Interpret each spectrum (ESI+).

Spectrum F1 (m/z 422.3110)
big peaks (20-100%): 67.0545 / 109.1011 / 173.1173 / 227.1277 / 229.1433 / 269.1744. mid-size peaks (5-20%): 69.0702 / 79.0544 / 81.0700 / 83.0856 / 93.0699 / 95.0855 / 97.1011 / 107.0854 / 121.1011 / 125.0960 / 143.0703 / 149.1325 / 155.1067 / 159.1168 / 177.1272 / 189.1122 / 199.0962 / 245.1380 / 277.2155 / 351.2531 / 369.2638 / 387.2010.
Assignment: Tentatively the lipid MG 18:1;O3 (C21H40O7, [M+NH4]+). RT 2.9 min.

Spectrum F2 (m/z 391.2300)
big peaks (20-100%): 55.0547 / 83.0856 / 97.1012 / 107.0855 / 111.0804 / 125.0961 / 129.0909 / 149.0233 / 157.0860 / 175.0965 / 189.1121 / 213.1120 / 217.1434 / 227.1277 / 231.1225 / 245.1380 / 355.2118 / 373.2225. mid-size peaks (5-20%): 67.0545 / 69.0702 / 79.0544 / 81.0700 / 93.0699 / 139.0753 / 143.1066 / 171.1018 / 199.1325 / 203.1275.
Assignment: Likely Hexa(methoxymethyl)melamine, COCN(COC)c1nc(N(COC)COC)nc(N(COC)COC)n1 (C15H30N6O6, [M+H]+). This scan alone may not settle the call. RT 2.9 min.
Candidates for C15H30N6O6 [M+H]+, with the chance of each: Hexa(methoxymethyl)melamine, COCN(COC)c1nc(N(COC)COC)nc(N(COC)COC)n1 80% | none of these 20%

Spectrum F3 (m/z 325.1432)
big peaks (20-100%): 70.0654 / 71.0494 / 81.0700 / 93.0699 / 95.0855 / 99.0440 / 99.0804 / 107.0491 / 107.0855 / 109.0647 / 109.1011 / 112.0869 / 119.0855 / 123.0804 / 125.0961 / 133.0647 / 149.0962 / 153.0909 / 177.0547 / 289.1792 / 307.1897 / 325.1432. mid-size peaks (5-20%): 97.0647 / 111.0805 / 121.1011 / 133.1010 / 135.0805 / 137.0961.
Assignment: Fragments with one fitting formula: 112.0869 C5H10N3+, 109.0647 C7H9O+, 107.0855 C8H11+, 99.0440 C5H7O2+, 70.0654 C4H8N+. Often a marker: 70.0654 (proline immonium); isomers are possible. No confident formula. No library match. RT 3.0 min.

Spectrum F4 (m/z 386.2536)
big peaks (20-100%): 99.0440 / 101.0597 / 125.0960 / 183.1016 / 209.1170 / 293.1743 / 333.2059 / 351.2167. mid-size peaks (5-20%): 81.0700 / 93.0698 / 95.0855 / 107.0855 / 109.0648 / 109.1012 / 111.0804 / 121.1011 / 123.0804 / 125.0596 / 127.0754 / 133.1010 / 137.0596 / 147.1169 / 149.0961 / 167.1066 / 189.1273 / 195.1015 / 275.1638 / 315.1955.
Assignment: Losses from the precursor: H2O + NH3 to 351.2167. Ion formula probably C20H36NO6+. RT 3.0 min.

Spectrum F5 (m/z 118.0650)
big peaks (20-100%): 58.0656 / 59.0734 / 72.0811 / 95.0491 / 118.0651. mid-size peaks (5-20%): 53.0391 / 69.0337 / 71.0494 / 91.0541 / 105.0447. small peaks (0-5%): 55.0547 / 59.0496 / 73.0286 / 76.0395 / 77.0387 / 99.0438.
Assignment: Losses from the precursor: HCN to 91.0541. The ion is C8H8N+. RT 3.0 min.

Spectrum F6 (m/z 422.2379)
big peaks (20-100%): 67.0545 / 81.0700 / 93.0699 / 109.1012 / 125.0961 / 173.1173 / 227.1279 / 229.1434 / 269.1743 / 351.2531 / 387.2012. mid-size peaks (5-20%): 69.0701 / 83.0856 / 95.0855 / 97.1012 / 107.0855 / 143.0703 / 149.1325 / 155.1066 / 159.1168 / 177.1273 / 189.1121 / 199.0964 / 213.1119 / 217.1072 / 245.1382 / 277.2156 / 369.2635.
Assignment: Losses from the precursor: H2O + NH3 to 387.2012. Ion formula probably C19H36NO9+. RT 2.9 min.

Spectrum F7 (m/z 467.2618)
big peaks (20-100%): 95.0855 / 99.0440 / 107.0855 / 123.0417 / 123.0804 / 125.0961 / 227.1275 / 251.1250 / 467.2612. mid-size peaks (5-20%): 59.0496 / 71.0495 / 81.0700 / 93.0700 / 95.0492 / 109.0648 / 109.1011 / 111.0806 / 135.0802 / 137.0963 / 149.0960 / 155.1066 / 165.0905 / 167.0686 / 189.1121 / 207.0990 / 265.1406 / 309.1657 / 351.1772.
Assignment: Fragments with one fitting formula: 125.0961 C8H13O+, 123.0804 C8H11O+, 107.0855 C8H11+, 99.0440 C5H7O2+, 95.0855 C7H11+. No confident formula. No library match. RT 2.9 min.

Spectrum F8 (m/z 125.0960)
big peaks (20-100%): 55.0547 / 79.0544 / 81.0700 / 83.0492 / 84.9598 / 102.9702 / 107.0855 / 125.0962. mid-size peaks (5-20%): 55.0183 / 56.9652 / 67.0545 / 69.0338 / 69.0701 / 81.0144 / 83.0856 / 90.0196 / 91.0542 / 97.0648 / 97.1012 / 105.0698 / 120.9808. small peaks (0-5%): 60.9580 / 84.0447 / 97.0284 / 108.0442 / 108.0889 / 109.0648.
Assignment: Losses from the precursor: H2O to 107.0855, CO to 97.1012, C3H6 to 83.0492, C2H6O to 79.0544. Ion formula probably C8H13O+. Possibly formed in the source. RT 2.9 min.

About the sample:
Source given for the study: environmental samples
Mass spectrometer: Q Exactive
Preparation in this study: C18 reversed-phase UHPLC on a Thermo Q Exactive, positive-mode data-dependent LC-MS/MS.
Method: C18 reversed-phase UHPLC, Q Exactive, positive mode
Dataset: EMP 500 Metabolomics
MassIVE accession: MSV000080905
